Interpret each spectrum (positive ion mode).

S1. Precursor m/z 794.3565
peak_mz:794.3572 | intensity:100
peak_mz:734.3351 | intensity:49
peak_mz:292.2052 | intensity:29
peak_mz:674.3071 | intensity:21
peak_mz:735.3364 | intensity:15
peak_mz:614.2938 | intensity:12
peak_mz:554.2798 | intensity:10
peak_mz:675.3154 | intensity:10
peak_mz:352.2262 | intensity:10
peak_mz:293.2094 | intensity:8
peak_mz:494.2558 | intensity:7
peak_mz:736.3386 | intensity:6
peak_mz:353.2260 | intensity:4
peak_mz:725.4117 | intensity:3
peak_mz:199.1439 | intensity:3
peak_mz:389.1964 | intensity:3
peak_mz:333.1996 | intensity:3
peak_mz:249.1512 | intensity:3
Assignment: Mass differences fit C2H4O2 to 734.3351, C6H12O6 to 614.2938. RT 5.7 min.

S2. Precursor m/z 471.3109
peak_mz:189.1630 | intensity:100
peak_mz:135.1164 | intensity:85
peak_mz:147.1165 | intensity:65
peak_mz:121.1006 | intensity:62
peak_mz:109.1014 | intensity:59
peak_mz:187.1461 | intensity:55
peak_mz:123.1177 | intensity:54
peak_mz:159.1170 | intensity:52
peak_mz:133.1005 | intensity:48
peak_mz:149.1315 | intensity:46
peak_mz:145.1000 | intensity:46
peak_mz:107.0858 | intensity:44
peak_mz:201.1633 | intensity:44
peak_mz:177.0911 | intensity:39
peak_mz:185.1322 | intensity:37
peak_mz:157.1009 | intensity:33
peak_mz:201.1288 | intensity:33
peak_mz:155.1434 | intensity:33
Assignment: Ion C29H43O5+, likely [M+H]+ of C29H42O5; structure open. (p = 0.70). RT 5.8 min.
Assigned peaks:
  m/z 201.1633 C15H21+
  m/z 189.1630 C14H21+
  m/z 185.1322 C14H17+
  m/z 177.0911 C11H13O2+
  m/z 159.1170 C12H15+
  m/z 157.1009 C12H13+
  m/z 155.1434 C10H19O+
  m/z 149.1315 C11H17+
  m/z 147.1165 C11H15+
  m/z 135.1164 C10H15+
  m/z 133.1005 C10H13+
  m/z 121.1006 C9H13+
  m/z 109.1014 C8H13+
  m/z 107.0858 C8H11+

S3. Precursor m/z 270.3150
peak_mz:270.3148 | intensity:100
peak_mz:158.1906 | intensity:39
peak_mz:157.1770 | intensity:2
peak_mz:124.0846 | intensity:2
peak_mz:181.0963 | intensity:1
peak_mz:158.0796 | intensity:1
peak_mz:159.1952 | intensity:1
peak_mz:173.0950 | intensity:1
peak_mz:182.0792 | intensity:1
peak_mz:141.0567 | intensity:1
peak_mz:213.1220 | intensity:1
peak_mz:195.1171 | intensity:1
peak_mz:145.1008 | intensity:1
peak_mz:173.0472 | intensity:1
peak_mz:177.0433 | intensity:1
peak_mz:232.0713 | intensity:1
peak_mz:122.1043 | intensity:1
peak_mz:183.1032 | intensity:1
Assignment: Composition C18H40N+; not identified further. Likely class: Organonitrogen compounds. This scan alone may not settle the call. (p = 0.95). RT 5.8 min.
Assigned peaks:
  m/z 270.3148 C18H40N+ precursor
  m/z 158.1906 C10H24N+ loss of C8H16

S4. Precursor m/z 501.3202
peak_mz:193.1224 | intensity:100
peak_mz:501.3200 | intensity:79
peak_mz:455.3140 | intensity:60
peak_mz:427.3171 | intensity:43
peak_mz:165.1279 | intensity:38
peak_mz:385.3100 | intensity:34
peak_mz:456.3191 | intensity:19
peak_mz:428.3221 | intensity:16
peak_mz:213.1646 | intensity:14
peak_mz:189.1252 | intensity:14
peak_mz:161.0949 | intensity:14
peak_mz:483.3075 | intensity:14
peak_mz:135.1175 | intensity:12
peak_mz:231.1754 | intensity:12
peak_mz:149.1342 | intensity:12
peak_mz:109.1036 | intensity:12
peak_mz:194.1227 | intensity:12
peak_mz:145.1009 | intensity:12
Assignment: Ion C30H45O6+, likely [M+H]+ of C30H44O6; structure open. (p = 0.84). RT 5.8 min.
Assigned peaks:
  m/z 501.3200 C30H45O6+ precursor
  m/z 455.3140 C29H43O4+ loss of CH2O2
  m/z 385.3100 C26H41O2+ loss of C4H4O4
  m/z 213.1646 C16H21+
  m/z 193.1224 C12H17O2+
  m/z 165.1279 C11H17O+
  m/z 145.1009 C11H13+
  m/z 135.1175 C10H15+

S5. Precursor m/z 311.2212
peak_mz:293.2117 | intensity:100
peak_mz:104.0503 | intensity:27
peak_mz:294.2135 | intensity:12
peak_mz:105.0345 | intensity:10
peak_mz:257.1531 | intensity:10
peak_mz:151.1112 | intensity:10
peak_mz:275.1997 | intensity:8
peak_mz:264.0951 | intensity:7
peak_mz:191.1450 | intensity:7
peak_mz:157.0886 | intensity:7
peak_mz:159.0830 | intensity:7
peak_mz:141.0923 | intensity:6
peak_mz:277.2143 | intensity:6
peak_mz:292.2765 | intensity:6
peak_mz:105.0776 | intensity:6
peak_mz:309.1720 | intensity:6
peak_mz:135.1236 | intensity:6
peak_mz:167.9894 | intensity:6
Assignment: Ion C18H31O4+, likely [M+H]+ of C18H30O4; structure open. (p = 0.82). RT 5.8 min.
Assigned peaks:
  m/z 293.2117 C18H29O3+ loss of H2O
  m/z 275.1997 C18H27O2+ loss of 2 H2O
  m/z 151.1112 C10H15O+ loss of C8H16O3

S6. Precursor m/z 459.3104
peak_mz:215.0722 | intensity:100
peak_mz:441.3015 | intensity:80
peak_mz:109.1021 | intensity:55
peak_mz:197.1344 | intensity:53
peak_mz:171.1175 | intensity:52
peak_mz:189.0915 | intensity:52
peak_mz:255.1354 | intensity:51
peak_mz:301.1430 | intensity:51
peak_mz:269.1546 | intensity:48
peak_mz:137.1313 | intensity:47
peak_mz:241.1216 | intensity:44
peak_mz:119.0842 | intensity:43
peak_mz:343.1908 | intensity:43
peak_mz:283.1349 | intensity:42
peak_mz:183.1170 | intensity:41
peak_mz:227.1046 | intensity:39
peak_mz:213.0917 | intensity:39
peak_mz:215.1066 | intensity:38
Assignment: Ion formula probably C28H43O5+. (p = 0.84). RT 5.8 min.
Ranked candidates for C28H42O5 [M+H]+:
  Sominone, CC1=C(CO)C(=O)OC(C(C)C2CCC3C4CC=C5CC(O)CC(O)C5(C)C4CCC23C)C1 0.19
  C=C(CCC1(C)OC2OC3CC1C21CCC2C4(C)CCC(O)CC4CC(=O)C2(O)C31)C(C)C 0.05
  not listed 0.76
Assigned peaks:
  m/z 441.3015 C28H41O4+ loss of H2O
  m/z 343.1908 C21H27O4+ loss of C7H16O
  m/z 301.1430 C18H21O4+ loss of C10H22O
  m/z 269.1546 C18H21O2+ loss of C10H22O3
  m/z 241.1216 C16H17O2+
  m/z 215.1066 C14H15O2+
  m/z 213.0917 C14H13O2+
  m/z 189.0915 C12H13O2+
  m/z 183.1170 C14H15+
  m/z 171.1175 C13H15+
  m/z 109.1021 C8H13+

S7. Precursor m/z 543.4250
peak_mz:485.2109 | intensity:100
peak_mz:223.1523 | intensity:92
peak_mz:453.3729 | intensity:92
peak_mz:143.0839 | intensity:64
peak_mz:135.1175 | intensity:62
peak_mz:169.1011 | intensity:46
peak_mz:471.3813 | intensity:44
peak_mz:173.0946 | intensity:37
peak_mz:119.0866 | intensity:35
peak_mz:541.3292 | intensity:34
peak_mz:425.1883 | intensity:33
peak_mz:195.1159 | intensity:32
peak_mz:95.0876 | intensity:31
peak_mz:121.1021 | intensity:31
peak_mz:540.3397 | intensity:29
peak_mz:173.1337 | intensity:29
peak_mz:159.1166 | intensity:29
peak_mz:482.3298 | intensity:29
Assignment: Low-mass fragments fit 169.1011 C13H13+, 159.1166 C12H15+, 135.1175 C10H15+. RT 5.9 min.

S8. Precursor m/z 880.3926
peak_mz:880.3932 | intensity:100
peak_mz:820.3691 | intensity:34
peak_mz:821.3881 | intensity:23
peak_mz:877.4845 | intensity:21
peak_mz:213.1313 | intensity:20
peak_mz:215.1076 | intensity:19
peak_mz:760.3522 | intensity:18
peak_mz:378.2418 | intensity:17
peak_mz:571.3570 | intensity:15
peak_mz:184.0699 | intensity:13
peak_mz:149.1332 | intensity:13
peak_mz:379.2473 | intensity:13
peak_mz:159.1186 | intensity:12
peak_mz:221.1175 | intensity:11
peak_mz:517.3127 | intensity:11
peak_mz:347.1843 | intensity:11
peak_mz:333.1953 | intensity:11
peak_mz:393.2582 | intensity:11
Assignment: Mass differences fit C2H4O2 to 820.3691. Low-mass fragments fit 149.1332 C11H17+. RT 5.9 min.

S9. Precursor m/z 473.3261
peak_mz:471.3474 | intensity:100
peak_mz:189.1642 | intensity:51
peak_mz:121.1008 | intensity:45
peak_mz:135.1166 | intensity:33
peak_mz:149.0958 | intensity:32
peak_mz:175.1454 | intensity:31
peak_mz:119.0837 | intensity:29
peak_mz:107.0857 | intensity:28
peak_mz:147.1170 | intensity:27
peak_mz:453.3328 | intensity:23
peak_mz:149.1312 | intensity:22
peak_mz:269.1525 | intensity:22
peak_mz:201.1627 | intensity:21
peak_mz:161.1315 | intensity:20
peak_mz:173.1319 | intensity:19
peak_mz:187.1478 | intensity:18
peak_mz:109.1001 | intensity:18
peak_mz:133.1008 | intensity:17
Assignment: Ion C29H45O5+, likely [M+H]+ of C29H44O5; structure open. (p = 0.76). RT 5.9 min.
Assigned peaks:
  m/z 269.1525 C18H21O2+
  m/z 201.1627 C15H21+
  m/z 189.1642 C14H21+
  m/z 187.1478 C14H19+
  m/z 173.1319 C13H17+
  m/z 161.1315 C12H17+
  m/z 149.0958 C10H13O+
  m/z 147.1170 C11H15+
  m/z 135.1166 C10H15+
  m/z 133.1008 C10H13+
  m/z 121.1008 C9H13+
  m/z 109.1001 C8H13+
  m/z 107.0857 C8H11+

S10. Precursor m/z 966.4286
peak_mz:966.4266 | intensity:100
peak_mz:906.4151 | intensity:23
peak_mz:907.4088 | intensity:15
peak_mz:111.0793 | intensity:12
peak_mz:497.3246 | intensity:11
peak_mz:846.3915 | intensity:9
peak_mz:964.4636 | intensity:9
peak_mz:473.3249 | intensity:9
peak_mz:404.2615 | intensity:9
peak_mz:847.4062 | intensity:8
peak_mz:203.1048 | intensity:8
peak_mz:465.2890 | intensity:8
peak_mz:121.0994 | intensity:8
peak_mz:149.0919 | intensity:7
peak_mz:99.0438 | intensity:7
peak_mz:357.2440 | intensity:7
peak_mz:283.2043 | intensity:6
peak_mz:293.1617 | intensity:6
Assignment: Low-mass fragments fit 149.0919 C5H13N2O3+. RT 6.0 min.

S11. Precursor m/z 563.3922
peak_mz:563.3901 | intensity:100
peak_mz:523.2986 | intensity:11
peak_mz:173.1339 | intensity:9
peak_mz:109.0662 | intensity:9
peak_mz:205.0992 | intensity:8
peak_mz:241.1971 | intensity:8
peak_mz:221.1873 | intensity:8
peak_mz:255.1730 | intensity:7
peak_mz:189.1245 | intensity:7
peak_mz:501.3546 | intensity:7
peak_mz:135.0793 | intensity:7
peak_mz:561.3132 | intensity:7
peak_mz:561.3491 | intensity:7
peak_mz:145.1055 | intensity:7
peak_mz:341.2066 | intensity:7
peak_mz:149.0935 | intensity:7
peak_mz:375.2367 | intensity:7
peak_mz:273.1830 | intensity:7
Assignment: Ion formula probably C31H56NaO7+. This ion alone may not settle the call. RT 6.0 min.

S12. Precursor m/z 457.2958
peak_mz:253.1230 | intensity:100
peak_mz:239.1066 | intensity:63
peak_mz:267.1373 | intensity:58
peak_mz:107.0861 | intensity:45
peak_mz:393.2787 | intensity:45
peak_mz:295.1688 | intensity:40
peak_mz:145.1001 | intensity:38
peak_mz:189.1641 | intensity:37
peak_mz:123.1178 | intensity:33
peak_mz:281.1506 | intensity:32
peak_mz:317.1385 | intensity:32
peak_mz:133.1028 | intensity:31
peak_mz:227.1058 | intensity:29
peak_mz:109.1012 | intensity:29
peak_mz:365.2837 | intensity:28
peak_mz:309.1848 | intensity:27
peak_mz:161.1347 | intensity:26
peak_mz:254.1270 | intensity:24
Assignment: Ion formula probably C28H41O5+. (p = 0.63). RT 6.0 min.
Assigned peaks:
  m/z 393.2787 C27H37O2+ loss of CH2O2 + H2O
  m/z 365.2837 C26H37O+ loss of C2H4O4
  m/z 317.1385 C18H21O5+ loss of C10H20
  m/z 309.1848 C21H25O2+ loss of C7H16O3
  m/z 295.1688 C20H23O2+ loss of C8H18O3
  m/z 267.1373 C18H19O2+ loss of C10H22O3
  m/z 253.1230 C17H17O2+
  m/z 239.1066 C16H15O2+
  m/z 227.1058 C15H15O2+
  m/z 189.1641 C14H21+
  m/z 145.1001 C11H13+
  m/z 109.1012 C8H13+
  m/z 107.0861 C8H11+

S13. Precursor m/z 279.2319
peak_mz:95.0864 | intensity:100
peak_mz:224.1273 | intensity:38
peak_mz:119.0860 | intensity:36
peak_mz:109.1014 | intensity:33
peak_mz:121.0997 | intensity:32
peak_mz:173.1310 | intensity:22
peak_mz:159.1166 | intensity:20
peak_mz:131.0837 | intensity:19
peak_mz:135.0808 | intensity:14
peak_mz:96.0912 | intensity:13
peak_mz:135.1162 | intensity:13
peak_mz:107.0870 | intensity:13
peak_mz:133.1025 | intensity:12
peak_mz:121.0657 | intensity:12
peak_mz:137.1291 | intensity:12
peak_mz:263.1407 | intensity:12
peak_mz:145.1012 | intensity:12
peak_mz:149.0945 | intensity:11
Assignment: Composition C18H31O2+; not identified further. RT 6.1 min.

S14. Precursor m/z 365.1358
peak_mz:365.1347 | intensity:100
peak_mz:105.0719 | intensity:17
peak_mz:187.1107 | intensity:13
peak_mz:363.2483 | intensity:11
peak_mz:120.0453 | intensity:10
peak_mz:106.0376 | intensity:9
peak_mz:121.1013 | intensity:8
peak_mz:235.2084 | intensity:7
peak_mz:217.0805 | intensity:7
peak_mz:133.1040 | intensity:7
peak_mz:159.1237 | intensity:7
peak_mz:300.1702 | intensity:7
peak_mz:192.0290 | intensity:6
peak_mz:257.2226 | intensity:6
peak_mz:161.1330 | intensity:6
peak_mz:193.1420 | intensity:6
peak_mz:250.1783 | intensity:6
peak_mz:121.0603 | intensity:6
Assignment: Ion formula probably C20H22NaO5+. This scan alone may not settle the call. RT 6.1 min.

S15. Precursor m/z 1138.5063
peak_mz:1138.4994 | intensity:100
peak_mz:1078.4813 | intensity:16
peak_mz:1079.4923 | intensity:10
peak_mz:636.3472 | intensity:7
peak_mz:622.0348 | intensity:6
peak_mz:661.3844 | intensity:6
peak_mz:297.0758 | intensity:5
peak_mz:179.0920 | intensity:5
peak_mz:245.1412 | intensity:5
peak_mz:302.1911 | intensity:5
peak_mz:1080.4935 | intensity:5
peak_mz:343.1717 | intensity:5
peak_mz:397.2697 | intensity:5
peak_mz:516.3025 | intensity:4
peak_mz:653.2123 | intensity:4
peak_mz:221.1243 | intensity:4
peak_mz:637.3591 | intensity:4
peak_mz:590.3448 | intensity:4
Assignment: No confident match or formula. RT 6.2 min.

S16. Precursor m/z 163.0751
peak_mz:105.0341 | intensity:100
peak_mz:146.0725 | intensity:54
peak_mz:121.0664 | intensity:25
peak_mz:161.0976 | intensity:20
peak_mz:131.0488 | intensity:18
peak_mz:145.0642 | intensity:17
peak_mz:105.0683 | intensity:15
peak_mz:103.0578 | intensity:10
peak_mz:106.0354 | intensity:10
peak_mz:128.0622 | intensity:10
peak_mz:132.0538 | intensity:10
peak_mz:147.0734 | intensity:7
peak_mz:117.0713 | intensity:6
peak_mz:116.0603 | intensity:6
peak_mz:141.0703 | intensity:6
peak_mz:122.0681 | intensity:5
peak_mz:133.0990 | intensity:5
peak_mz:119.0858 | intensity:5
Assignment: Ion C10H11O2+, likely [M+H]+ of C10H10O2; structure open. This scan alone may not settle the call. (p = 0.83). RT 6.2 min.
Ranked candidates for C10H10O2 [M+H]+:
  Benzoylacetone, CC(=O)CC(=O)c1ccccc1 0.31
  CCC=Cc1ccc2ooc2c1 0.15
  1-(7-methoxycyclohepta-1,3,4,6-tetraen-1-yl)ethanone, COC1=CC=C=CC=C1C(C)=O 0.04
  not listed 0.50
Assigned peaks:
  m/z 146.0725 C10H10O+•
  m/z 145.0642 C10H9O+ loss of H2O
  m/z 131.0488 C9H7O+ loss of CH4O
  m/z 119.0858 C9H11+ loss of CO2
  m/z 105.0341 C7H5O+ loss of C3H6O

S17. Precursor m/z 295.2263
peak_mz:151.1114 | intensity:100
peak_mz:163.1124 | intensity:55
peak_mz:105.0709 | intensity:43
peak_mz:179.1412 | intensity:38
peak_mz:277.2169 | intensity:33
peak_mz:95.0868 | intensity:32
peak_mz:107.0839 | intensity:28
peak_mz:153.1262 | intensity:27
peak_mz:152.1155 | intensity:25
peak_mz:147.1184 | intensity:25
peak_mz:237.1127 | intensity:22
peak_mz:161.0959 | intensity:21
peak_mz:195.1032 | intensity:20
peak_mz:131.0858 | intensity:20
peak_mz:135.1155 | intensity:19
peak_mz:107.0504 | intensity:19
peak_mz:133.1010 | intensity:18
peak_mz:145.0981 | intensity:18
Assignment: Composition C18H31O3+; not identified further. RT 6.2 min.

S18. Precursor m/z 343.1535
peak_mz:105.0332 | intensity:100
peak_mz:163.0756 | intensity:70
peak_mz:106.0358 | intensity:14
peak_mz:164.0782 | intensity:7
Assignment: Tentatively Di(propylene glycol) dibenzoate, CC(COCC(C)OC(=O)c1ccccc1)OC(=O)c1ccccc1 (C20H22O5, [M+H]+). Likely class: Benzene and substituted derivatives. (p = 0.60). RT 6.3 min.
Ranked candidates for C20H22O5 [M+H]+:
  Di(propylene glycol) dibenzoate, CC(COCC(C)OC(=O)c1ccccc1)OC(=O)c1ccccc1 0.60
  2-(2-benzoyloxypropoxy)propyl benzoate, CC(COC(=O)c1ccccc1)OCC(C)OC(=O)c1ccccc1 0.11
  3-(3-benzoyloxypropoxy)propyl benzoate, O=C(OCCCOCCCOC(=O)c1ccccc1)c1ccccc1 0.10
  2-(1-benzoyloxypropan-2-yloxy)propyl benzoate, CC(COC(=O)c1ccccc1)OC(C)COC(=O)c1ccccc1 0.09
  not listed 0.10
Assigned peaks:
  m/z 163.0756 C10H11O2+ loss of C10H12O3
  m/z 105.0332 C7H5O+

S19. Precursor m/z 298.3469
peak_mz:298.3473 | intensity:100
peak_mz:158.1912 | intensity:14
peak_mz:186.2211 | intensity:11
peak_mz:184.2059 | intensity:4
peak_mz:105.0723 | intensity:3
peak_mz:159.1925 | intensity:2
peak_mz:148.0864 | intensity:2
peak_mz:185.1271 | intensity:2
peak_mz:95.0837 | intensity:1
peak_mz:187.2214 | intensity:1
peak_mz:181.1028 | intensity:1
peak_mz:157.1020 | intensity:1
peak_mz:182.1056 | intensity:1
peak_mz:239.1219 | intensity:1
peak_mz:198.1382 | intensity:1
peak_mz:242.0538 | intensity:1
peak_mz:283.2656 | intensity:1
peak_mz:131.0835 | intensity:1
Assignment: Ion formula probably C20H44N+. Likely class: Organonitrogen compounds. (p = 0.84). RT 6.3 min.
Assigned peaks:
  m/z 298.3473 C20H44N+ precursor
  m/z 186.2211 C12H28N+ loss of C8H16
  m/z 184.2059 C12H26N+ loss of C8H18
  m/z 158.1912 C10H24N+ loss of C10H20

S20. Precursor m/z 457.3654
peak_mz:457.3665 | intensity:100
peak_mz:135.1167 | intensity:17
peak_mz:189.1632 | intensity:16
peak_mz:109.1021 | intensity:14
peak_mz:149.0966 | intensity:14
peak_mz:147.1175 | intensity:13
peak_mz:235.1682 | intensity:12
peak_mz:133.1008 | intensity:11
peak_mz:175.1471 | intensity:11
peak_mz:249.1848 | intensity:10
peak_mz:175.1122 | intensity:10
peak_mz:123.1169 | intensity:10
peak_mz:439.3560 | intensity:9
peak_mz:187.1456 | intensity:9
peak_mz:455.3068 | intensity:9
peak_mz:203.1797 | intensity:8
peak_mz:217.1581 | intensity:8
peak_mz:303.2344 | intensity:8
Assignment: Ion formula probably C30H49O3+. (p = 0.87). RT 6.3 min.
Ranked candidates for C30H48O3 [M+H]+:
  Katonic acid, CC1(C(=O)O)CCC2(C)CCC3(C)C(=CCC4C5(C)CCC(O)C(C)(C)C5CCC43C)C2C1 0.05
  CC1CCC2(OC=O)CCC3(C)C(=CCC4C5(C)CCC(O)C(C)(C)C5CCC43C)C2C1C 0.03
  Bryonolic acid, CC1(C(=O)O)CCC2(C)CCC3(C)C4=C(CCC3(C)C2C1)C1(C)CCC(O)C(C)(C)C1CC4 0.03
  not listed 0.89
Assigned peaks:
  m/z 457.3665 C30H49O3+ precursor
  m/z 439.3560 C30H47O2+ loss of H2O
  m/z 249.1848 C16H25O2+
  m/z 235.1682 C15H23O2+
  m/z 217.1581 C15H21O+
  m/z 203.1797 C15H23+
  m/z 189.1632 C14H21+
  m/z 175.1471 C13H19+
  m/z 175.1122 C12H15O+
  m/z 149.0966 C10H13O+
  m/z 147.1175 C11H15+
  m/z 135.1167 C10H15+
  m/z 133.1008 C10H13+
  m/z 123.1169 C9H15+
  m/z 109.1021 C8H13+

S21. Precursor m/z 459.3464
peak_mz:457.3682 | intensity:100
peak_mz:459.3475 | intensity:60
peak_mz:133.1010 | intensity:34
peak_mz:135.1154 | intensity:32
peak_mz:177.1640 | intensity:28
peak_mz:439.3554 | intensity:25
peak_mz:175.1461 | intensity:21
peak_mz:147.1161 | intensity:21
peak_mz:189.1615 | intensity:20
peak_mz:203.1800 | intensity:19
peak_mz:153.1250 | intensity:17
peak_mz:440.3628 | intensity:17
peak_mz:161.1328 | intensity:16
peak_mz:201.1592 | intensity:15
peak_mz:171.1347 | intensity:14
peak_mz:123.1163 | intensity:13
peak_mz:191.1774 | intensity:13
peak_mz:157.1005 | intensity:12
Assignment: Ion formula probably C29H47O4+. RT 6.4 min.

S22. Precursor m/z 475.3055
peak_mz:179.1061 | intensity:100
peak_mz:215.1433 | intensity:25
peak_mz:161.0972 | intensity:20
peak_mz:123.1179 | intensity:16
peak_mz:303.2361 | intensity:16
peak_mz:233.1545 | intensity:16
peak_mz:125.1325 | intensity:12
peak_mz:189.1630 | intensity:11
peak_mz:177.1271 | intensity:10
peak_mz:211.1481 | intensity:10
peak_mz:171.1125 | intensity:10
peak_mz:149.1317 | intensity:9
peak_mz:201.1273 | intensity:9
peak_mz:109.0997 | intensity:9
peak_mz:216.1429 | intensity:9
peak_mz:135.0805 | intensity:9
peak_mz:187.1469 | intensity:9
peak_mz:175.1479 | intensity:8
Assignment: Ion formula probably C28H43O6+. (p = 0.87). RT 6.4 min.
Ranked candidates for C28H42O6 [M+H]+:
  Ambruticin, CCC1OC(C(C)=CC(C)C=CC2C(C)C2C=CC2OC(CC(=O)O)CC(O)C2O)CC=C1C 0.24
  not listed 0.76
Assigned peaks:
  m/z 233.1545 C15H21O2+
  m/z 215.1433 C15H19O+
  m/z 211.1481 C16H19+
  m/z 201.1273 C14H17O+
  m/z 189.1630 C14H21+
  m/z 179.1061 C11H15O2+
  m/z 177.1271 C12H17O+
  m/z 175.1479 C13H19+
  m/z 149.1317 C11H17+
  m/z 135.0805 C9H11O+
  m/z 125.1325 C9H17+

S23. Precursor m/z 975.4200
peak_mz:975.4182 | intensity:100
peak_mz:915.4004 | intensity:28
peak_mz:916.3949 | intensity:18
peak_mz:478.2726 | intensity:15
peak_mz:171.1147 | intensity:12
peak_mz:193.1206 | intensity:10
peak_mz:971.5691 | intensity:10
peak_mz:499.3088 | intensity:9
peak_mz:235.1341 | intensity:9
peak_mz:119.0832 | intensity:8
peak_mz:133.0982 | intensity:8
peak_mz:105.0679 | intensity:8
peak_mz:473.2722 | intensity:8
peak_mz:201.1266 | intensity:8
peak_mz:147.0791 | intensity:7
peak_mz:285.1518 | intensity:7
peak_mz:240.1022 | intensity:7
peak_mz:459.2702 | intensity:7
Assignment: Mass differences fit C2H4O2 to 915.4004. RT 6.4 min.

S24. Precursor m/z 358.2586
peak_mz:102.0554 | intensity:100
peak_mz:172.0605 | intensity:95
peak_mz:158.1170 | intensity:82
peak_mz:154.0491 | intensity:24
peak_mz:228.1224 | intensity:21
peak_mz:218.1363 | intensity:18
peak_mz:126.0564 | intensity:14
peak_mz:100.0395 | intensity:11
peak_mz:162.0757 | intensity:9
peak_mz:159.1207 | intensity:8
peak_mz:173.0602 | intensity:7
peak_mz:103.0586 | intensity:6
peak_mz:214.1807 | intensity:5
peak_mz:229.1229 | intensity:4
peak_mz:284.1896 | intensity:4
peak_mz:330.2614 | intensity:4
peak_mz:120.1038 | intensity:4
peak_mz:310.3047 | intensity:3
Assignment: Ion C19H36NO5+, likely [M+H]+ of C19H35NO5; structure open. Likely class: Carboxylic acids and derivatives. (p = 0.86). RT 6.4 min.
Assigned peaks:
  m/z 228.1224 C11H18NO4+ loss of C8H18O
  m/z 214.1807 C12H24NO2+ loss of C7H12O3
  m/z 173.0602 C11H9O2+ loss of C8H27NO3
  m/z 172.0605 C7H10NO4+ loss of C12H26O
  m/z 162.0757 C6H12NO4+ loss of C13H24O
  m/z 158.1170 C8H16NO2+
  m/z 154.0491 C7H8NO3+
  m/z 102.0554 C4H8NO2+
  m/z 100.0395 C4H6NO2+

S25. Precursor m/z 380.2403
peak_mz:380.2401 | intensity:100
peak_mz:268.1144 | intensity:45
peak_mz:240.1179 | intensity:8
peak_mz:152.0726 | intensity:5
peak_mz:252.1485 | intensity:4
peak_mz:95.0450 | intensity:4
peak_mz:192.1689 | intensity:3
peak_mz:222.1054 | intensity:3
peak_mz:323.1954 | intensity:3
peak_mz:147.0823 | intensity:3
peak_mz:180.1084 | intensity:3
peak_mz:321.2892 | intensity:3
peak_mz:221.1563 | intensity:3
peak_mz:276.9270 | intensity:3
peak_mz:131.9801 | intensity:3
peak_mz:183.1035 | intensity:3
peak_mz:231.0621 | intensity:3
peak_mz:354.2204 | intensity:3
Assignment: Ion formula probably C19H35NNaO5+. This ion alone may not settle the call. (p = 0.86). RT 6.4 min.
Assigned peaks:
  m/z 380.2401 C19H35NNaO5+ precursor
  m/z 268.1144 C11H19NNaO5+ loss of C8H16

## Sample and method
Organism or sample type: Atta texana
MS platform: maXis
Material: fungus garden
Method: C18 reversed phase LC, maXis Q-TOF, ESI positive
Extract: dichloromethane-methanol (2:1)
Setting: fungus garden layer C
Study: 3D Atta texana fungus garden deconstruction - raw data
Tags: Atta texana, Fungus-growing Atta texana
